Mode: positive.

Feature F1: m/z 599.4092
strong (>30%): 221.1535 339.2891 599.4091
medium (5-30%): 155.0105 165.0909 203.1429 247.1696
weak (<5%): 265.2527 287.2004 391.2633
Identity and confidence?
Best ion formula, uncertain: C40H55O4+. This spectrum alone may not be enough to confirm it. Retention 7.0 min.
Peak formulas, by exact mass: 165.0909 = C10H13O2+; 203.1429 = C14H19O+; 221.1535 = C14H21O2+; 247.1696 = C16H23O2+; 265.2527 = C18H33O+; 287.2004 = C19H27O2+; 339.2891 = C21H39O3+; 391.2633 = C27H35O2+; 599.4091 = C40H55O4+ precursor

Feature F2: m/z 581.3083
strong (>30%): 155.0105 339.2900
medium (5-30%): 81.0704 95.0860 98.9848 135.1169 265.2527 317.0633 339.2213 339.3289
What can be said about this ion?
A weak lead: LPI 18:1, C27H51O12P, [M+H-H2O]+. Retention 7.0 min.
Peak formulas, by exact mass: 81.0704 = C6H9+; 95.0860 = C7H11+; 98.9848 = H4O4P+; 135.1169 = C10H15+; 155.0105 = C3H8O5P+; 265.2527 = C18H33O+; 317.0633 = C9H18O10P+; 339.2900 = C21H39O3+

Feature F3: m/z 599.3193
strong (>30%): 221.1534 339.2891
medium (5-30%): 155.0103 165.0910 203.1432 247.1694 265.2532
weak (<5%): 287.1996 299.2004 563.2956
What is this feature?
Likely formula C27H51O12P ([M+H]+, ion C27H52O12P+). Retention 7.0 min.
Peak formulas, by exact mass: 155.0103 = C3H8O5P+; 165.0910 = C10H13O2+; 203.1432 = C14H19O+; 221.1534 = C14H21O2+; 247.1694 = C16H23O2+; 265.2532 = C18H33O+; 339.2891 = C21H39O3+

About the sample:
Organism: Celosia argentea
Mass spectrometer: Orbitrap Fusion
Study design: Methanolic extracts of three plant species known to produce the moroidin peptide were analysed by mass spectrometry. The design compares different species and tissues rather than treatments.
Preparation in this study: Methanolic extracts of plant tissue analysed on an Orbitrap Fusion mass spectrometer.
Run details: material: flower; extract: methanol; method: Orbitrap Fusion
Dataset: Moroidin producing plant extracts
Accession: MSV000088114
